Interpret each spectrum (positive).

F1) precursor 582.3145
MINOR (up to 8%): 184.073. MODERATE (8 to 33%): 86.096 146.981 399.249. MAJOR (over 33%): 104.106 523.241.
Tentatively the lipid PC 20:3 (C28H50NO8P, [M+Na]+). Estimated probability 0.58. RT = 759 s.
Annotated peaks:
- 86.096 C5H12N+
- 104.106 C5H14NO+
- 146.981 C2H5NaO4P+
- 399.249 C25H35O4+ (C3H15NNaO4P lost)
- 523.241 C25H41NaO8P+ (C3H9N lost)

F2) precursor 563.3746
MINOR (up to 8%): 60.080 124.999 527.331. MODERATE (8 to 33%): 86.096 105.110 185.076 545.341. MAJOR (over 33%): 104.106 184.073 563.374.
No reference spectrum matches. Formula: undetermined. Small ions: 104.106 C5H14NO+, 86.096 C5H12N+, 60.080 C3H10N+. Commonly read as 104.106 (choline), though other structures fit. RT = 761 s

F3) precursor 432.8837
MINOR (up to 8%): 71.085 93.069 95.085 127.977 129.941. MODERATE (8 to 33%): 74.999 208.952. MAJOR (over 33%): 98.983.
Reads as inorganic or metal-containing ion. Estimated probability 0.65. RT = 761 s

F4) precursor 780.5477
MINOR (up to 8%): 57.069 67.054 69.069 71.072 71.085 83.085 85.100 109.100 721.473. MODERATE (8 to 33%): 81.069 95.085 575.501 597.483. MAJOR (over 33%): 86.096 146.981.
C42H80NNaO8P+; most likely C42H80NO8P as [M+Na]+. No structure assigned. Likely class: Glycerophospholipids. Estimated probability 0.82. RT = 763 s.
Annotated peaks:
- 57.069 C4H9+
- 67.054 C5H7+
- 71.085 C5H11+
- 81.069 C6H9+
- 86.096 C5H12N+
- 95.085 C7H11+
- 109.100 C8H13+
- 146.981 C2H5NaO4P+
- 575.501 C37H67O4+
- 721.473 C39H71NaO8P+ (C3H9N lost)

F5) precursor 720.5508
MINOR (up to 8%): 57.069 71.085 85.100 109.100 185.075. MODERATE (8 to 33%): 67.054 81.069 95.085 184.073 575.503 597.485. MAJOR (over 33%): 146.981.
Ion formula probably C39H79NO8P+. RT = 764 s

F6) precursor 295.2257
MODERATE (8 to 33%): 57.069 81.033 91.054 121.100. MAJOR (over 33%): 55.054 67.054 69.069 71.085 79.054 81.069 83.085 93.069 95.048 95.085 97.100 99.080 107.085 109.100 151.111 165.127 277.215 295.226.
The ion is C18H31O3+. Estimated probability 1.00. RT = 765 s.
Annotated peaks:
- 55.054 C4H7+
- 57.069 C4H9+
- 67.054 C5H7+
- 69.069 C5H9+
- 71.085 C5H11+
- 79.054 C6H7+
- 81.033 C5H5O+
- 81.069 C6H9+
- 83.085 C6H11+
- 91.054 C7H7+
- 93.069 C7H9+
- 95.048 C6H7O+
- 95.085 C7H11+
- 97.100 C7H13+ (C11H18O3 lost)
- 99.080 C6H11O+ (C12H20O2 lost)
- 107.085 C8H11+ (C10H20O3 lost)
- 109.100 C8H13+ (C10H18O3 lost)
- 121.100 C9H13+ (C9H18O3 lost)
- 151.111 C10H15O+ (C8H16O2 lost)
- 165.127 C11H17O+ (C7H14O2 lost)
- 295.226 C18H31O3+ precursor

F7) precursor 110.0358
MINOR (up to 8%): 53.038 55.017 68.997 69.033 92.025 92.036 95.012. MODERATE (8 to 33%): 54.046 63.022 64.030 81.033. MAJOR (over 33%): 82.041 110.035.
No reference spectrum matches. Formula: undetermined. Mass differences fit H2O to 92.025, CO to 82.041, CH2O2 to 64.030. Small ions: 95.012 C5H3O2+, 81.033 C5H5O+, 69.033 C4H5O+, 63.022 C5H3+, 55.017 C3H3O+, 53.038 C4H5+. RT = 766 s

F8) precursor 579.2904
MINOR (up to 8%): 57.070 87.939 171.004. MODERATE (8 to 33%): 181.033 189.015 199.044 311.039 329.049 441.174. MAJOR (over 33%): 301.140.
Ion formula probably C32H44NaO8+. Estimated probability 0.76. RT = 766 s.
Annotated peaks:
- 57.070 C4H9+
- 181.033 C5H9O7+
- 189.015 C8H6NaO4+
- 199.044 C5H11O8+
- 301.140 C16H22NaO4+

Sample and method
Sample origin: Homo sapiens
Acquired on: Orbitrap Fusion Lumos
Preparation in this study: Plasma protein precipitation with cold ethanol, reconstituted; Vanquish UPLC, Acquity HSS T3 C18 column, 350 uL/min, 45 C; Orbitrap Fusion Lumos, positive mode.
Study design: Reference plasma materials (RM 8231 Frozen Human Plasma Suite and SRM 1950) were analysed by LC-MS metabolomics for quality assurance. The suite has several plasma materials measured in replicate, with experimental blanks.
This injection: extract: cold ethanol protein precipitation; method: C18 HSS T3, positive mode; group: suite 3 material B; material: plasma (NIST RM 8231 suite)
Project: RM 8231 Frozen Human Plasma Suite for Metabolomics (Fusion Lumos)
